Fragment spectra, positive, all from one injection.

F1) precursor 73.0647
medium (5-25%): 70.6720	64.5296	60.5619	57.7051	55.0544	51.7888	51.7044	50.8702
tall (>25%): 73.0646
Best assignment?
Ion formula C4H9O+; adduct and structure open. Possibly formed in the source. It comes off at 7.3 min.

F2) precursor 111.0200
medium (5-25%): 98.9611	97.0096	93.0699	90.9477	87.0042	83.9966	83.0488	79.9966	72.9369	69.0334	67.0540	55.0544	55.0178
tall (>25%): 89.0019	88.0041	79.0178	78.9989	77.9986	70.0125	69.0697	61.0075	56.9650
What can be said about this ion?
By mass alone: 55.0178 C3H3O+. It comes off at 7.2 min.

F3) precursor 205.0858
short (<5%): 196.1344	186.0688	183.8049	177.0914 [C11H13O2+ (loss of CO)]	113.9631	81.0699 [C6H9+]
medium (5-25%): 187.0953	169.0855	152.0786	135.9455	123.0802 [C8H11O+ (loss of C4H2O2)]	105.9348	73.9447	57.0699 [C4H9+]	55.9345
tall (>25%): 163.9402	161.0596 [C10H9O2+ (loss of C2H4O)]	151.0750 [C9H11O2+ (loss of C3H2O)]	149.0231 [C8H5O3+ (loss of C4H8)]	145.9297	133.0648 [C9H9O+ (loss of C3H4O2)]	128.9507
Annotation?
Ion formula probably C12H13O3+. Confidence 0.87. It comes off at 7.5 min.

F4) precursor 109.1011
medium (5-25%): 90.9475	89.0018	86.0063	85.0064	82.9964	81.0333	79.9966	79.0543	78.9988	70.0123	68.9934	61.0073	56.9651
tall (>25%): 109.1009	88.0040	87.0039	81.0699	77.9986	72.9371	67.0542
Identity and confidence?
Ion formula probably C8H13+. Much of the strong signal is not assigned to this ion. It comes off at 7.5 min.

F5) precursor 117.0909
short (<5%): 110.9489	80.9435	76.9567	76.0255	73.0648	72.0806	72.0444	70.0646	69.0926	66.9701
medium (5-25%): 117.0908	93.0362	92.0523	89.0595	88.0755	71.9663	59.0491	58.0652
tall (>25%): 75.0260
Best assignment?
C6H13O2+; most likely C6H12O2 as [M+H]+. No structure assigned. Much of the strong signal is not assigned to this ion. It comes off at 7.1 min.

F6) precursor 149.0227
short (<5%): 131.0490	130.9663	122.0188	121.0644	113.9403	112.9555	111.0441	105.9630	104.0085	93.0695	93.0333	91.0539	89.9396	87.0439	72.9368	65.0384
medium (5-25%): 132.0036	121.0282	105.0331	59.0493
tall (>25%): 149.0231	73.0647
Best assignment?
Ion formula probably C8H5O3+. Possibly formed in the source. It comes off at 7.3 min.

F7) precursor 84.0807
medium (5-25%): 56.0495 [C3H6N+ (loss of C2H4)]	52.0803
tall (>25%): 84.0807 [precursor]	67.0543 [C5H7+ (loss of NH3)]	65.0386
What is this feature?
C5H10N+; most likely C5H9N as [M+H]+. No structure assigned. Confidence 0.80. It comes off at 7.4 min.
Chance of each structure for C5H9N [M+H]+: 0.28 3-methylcyclobut-2-en-1-amine, CC1=CC(N)C1 | 0.06 2-methylcyclobut-2-en-1-amine, CC1=CCC1N | 0.04 2-methyl-3-methylideneazetidine, C=C1CNC1C | 0.62 other

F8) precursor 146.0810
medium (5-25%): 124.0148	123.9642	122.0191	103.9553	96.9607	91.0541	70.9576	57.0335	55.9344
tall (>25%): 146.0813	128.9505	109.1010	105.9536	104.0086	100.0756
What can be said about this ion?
C6H12NO3+; most likely C6H11NO3 as [M+H]+. No structure assigned. Much of the strong signal is not assigned to this ion. It comes off at 7.4 min.

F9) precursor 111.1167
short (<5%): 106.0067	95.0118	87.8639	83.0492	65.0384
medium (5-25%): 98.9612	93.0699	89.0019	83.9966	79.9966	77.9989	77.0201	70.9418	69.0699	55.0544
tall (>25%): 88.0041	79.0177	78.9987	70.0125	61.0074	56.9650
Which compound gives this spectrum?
Ion formula probably C8H15+. Possibly formed in the source. Much of the strong signal is not assigned to this ion. It comes off at 7.4 min.

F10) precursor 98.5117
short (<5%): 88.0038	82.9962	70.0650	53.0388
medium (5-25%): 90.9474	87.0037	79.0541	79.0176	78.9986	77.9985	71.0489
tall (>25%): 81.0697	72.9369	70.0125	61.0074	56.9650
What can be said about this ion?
Not annotated. It comes off at 7.5 min.

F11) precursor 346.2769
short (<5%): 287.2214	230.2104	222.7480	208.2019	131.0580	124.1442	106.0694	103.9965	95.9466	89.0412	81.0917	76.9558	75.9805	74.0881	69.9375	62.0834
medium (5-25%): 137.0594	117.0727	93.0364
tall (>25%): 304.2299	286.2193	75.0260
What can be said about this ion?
Precursor loses C3H6 to 304.2299. Formula candidates: C19H40NO2S+ (69% of fragment height). If right, neutral C19H39NO2S, [M+H]+. Assuming C19H40NO2S+: main product ions: 304.2299 C16H34NO2S+, 286.2193 C16H32NOS+, 117.0727 C6H13S+, 93.0364 C3H9OS+, 75.0260 C3H7S+. It comes off at 7.2 min.

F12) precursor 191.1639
short (<5%): 174.0548	67.0543 [C5H7+]
medium (5-25%): 156.1101	149.9528	149.0234	135.0201	127.0224	126.0148	115.0751	113.0252	109.1011 [C8H13+ (loss of C2H10O3)]	107.0488	104.0202	96.0888	73.0645 [C4H9O+]	57.0700 [C4H9+]
tall (>25%): 155.1063	137.0959	111.0803 [C7H11O+ (loss of C3H12O2)]	105.9626	95.0854 [C7H11+ (loss of C3H12O3)]	59.0493 [C3H7O+]
Best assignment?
C10H23O3+; most likely C10H22O3 as [M+H]+. No structure assigned. Likely class: Organooxygen compounds. Confidence 0.84. It comes off at 7.1 min.

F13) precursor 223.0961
short (<5%): 205.0492	187.0392	150.0263	113.9637	97.9684	73.0648
medium (5-25%): 177.0544 [C10H9O3+ (loss of C2H6O)]	161.0596 [C10H9O2+ (loss of C2H6O2)]	141.9582	133.0645 [C9H9O+ (loss of C3H6O3)]
tall (>25%): 149.0231 [C8H5O3+ (loss of C4H10O)]
Identity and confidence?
Tentatively Diethyl phthalate, CCOC(=O)c1ccccc1C(=O)OCC (C12H14O4, [M+H]+). Likely class: Benzene and substituted derivatives. Confidence 0.61. It comes off at 7.4 min.
Chance of each structure for C12H14O4 [M+H]+: 0.61 Diethyl phthalate, CCOC(=O)c1ccccc1C(=O)OCC | 0.39 other

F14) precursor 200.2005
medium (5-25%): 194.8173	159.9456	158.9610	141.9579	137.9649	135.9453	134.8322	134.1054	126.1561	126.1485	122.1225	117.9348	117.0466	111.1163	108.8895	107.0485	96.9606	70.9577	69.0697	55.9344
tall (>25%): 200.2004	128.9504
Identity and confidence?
Ion formula probably C12H26NO+. Much of the strong signal is not assigned to this ion. It comes off at 7.3 min.

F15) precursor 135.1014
short (<5%): 117.0910	107.0493	92.0526	91.0542	75.0260	74.0680
medium (5-25%): 118.0318	89.0595 [C4H9O2+ (loss of C2H6O)]
tall (>25%): 73.0647 [C4H9O+ (loss of C2H6O2)]
Which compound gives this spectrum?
Likely 2-(2-Ethoxyethoxy)ethanol, CCOCCOCCO (C6H14O3, [M+H]+). Likely class: Organooxygen compounds. Confidence 0.80. It comes off at 7.2 min.
Chance of each structure for C6H14O3 [M+H]+: 0.80 2-(2-Ethoxyethoxy)ethanol, CCOCCOCCO | 0.20 other

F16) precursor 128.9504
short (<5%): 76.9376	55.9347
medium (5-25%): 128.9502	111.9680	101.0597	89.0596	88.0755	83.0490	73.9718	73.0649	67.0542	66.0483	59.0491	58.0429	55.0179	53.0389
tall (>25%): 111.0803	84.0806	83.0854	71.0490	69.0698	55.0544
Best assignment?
Unassigned. It comes off at 7.3 min.

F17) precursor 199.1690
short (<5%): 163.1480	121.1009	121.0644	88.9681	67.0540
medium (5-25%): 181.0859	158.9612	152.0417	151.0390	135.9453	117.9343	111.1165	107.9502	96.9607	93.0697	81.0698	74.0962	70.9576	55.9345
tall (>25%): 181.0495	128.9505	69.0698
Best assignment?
C12H23O2+; most likely C12H22O2 as [M+H]+. No structure assigned. Much of the strong signal is not assigned to this ion. It comes off at 7.1 min.

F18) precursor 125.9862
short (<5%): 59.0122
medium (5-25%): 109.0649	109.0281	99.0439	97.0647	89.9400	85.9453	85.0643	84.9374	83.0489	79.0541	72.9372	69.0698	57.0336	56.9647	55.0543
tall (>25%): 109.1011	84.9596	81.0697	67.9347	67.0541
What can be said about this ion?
No confident match or formula. It comes off at 7.5 min.

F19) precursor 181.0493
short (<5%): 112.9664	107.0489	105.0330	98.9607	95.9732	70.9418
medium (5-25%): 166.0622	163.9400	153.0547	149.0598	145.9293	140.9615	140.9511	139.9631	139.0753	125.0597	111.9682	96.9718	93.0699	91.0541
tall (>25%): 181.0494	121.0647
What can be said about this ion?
Ion formula C9H9O4+; adduct and structure open. Possibly formed in the source. It comes off at 7.5 min.

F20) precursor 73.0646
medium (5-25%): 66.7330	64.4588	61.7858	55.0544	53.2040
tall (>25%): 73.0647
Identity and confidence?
Ion formula C4H9O+; adduct and structure open. Possibly formed in the source. It comes off at 7.1 min.

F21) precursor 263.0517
short (<5%): 151.1935	97.0180	77.0504
medium (5-25%): 220.7528	173.8562
tall (>25%): 263.0521 [precursor]	245.0804	205.0494 [C11H9O4+ (loss of H3NaO2)]	177.0543 [C10H9O3+ (loss of CH3NaO3)]	161.0592 [C10H9O2+]	133.0645 [C9H9O+]
What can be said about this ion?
C11H12NaO6+; most likely C11H12O6 as [M+Na]+. No structure assigned. Another ion of the same compound would help confirm this. Confidence 0.74. It comes off at 7.1 min.

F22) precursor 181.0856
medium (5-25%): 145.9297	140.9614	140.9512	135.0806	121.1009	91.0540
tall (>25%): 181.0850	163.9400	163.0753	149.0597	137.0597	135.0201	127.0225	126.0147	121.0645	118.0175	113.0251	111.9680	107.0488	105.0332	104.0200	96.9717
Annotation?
Ion formula C10H13O3+; adduct and structure open. It comes off at 7.1 min.

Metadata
Organisms in the study include: Aspergillaceae sp., Meruliaceae sp.
MS platform: Q Exactive Plus
Extract: 50/50 methanol/water
Material: unwetted wood shavings
Data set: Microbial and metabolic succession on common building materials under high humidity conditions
Keywords: metabolomics, built environment, wood
MassIVE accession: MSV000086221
